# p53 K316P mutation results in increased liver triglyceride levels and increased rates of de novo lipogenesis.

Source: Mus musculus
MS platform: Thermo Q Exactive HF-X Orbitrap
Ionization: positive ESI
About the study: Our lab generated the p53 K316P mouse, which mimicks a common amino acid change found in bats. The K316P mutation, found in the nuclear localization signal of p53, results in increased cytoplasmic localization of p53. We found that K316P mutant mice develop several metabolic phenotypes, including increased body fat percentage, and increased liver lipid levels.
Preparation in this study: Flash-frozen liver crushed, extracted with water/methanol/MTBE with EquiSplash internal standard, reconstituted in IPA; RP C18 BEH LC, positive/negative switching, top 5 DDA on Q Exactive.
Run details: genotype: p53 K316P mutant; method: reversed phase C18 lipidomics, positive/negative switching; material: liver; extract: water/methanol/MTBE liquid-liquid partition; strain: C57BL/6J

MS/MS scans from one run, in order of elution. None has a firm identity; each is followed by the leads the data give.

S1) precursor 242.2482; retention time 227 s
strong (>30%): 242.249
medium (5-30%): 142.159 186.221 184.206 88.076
Ion C15H32NO+, likely [M+H]+ of C15H31NO; structure open. Confidence 0.83. The spectrum may be mixed.
Assigned peaks: 242.249 precursor | 186.221 C12H28N+ loss of C3H4O | 184.206 C12H26N+ loss of C3H6O | 142.159 C9H20N+ | 88.076 C4H10NO+

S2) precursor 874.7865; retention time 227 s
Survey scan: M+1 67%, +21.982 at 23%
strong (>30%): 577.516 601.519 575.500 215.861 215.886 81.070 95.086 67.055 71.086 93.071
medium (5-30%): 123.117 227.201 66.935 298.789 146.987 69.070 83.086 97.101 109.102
Composition C55H104NO6+; not identified further. Confidence 1.00.
Assigned peaks: 601.519 C39H69O4+ | 227.201 C14H27O2+ | 123.117 C9H15+ | 109.102 C8H13+ | 97.101 C7H13+ | 95.086 C7H11+ | 93.071 C7H9+ | 83.086 C6H11+ | 81.070 C6H9+ | 71.086 C5H11+ | 69.070 C5H9+ | 67.055 C5H7+

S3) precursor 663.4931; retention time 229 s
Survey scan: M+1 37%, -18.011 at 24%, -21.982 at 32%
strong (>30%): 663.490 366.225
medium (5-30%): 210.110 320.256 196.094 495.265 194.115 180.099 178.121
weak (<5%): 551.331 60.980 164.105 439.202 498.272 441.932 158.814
Tentative formulas, best first: C36H68N2NaO7+, score 0.60. If right, neutral C36H68N2O7, [M+Na]+. If C36H68N2NaO7+: main product ions: 366.225 C18H33NNaO5+, 320.256 C18H35NNaO2+, 210.110 C9H17NNaO3+, 196.094 C8H15NNaO3+, 194.115 C9H17NNaO2+, 180.099 C8H15NNaO2+, 178.121 C9H17NNaO+, 164.105 C8H15NNaO+. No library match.

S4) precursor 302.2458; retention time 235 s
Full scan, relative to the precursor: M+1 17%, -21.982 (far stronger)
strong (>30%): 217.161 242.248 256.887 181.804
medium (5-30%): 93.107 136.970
Composition C18H33NNaO+; not identified further. This ion alone may not settle the call.

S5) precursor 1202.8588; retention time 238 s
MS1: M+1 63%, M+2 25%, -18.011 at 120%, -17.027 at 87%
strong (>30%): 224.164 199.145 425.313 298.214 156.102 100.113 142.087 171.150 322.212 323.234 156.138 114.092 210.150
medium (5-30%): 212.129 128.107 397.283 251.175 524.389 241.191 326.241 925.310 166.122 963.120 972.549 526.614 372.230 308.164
Fragments with one fitting formula: 171.150 C9H19N2O+, 156.102 C8H14NO2+, 142.087 C7H12NO2+, 128.107 C7H14NO+, 114.092 C6H12NO+, 100.113 C6H14N+. No formula scored well. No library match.

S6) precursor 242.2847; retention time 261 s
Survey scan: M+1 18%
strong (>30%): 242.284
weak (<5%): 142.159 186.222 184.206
[M]+ of C16H36N; probably Tetrabutylammonium, CCCC[N+](CCCC)(CCCC)CCCC or a near isomer. Confidence 0.88.
Assigned peaks: 242.284 precursor | 186.222 C12H28N+ loss of C4H8 | 184.206 C12H26N+ loss of C4H10 | 142.159 C9H20N+
Ranked candidates for C16H36N [M]+: Tetrabutylammonium, CCCC[N+](CCCC)(CCCC)CCCC, p=48% | not listed, p=52%

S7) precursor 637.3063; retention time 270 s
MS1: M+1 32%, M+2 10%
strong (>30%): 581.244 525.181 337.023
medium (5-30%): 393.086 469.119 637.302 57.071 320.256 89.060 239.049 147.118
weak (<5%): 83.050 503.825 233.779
Tentatively CC(C)(C)c1ccc(OP2(=O)OCC3(CO2)COP(=O)(Oc2ccc(C(C)(C)C)cc2C(C)(C)C)OC3)c(C(C)(C)C)c1 (C33H50O8P2, [M+H]+). Likely class: Organic phosphoric acids and derivatives. Confidence 0.65.
Assigned peaks: 637.302 precursor | 581.244 C29H43O8P2+ loss of C4H8 | 525.181 C25H35O8P2+ | 469.119 C21H27O8P2+ | 337.023 C11H15O8P2+ | 239.049 C11H12O4P+ | 147.118 C11H15+ | 57.071 C4H9+
Ranked candidates for C33H50O8P2 [M+H]+: CC(C)(C)c1ccc(OP2(=O)OCC3(CO2)COP(=O)(Oc2ccc(C(C)(C)C)cc2C(C)(C)C)OC3)c(C(C)(C)C)c1, p=65% | not listed, p=35%

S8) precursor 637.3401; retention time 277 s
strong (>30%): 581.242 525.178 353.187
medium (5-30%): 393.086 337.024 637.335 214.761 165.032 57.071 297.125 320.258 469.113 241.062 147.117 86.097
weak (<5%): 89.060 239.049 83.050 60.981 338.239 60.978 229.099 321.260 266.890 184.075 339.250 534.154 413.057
Fragments with one fitting formula: 147.117 C11H15+, 86.097 C5H12N+, 57.071 C4H9+. No formula scored well. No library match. The spectrum may be mixed.
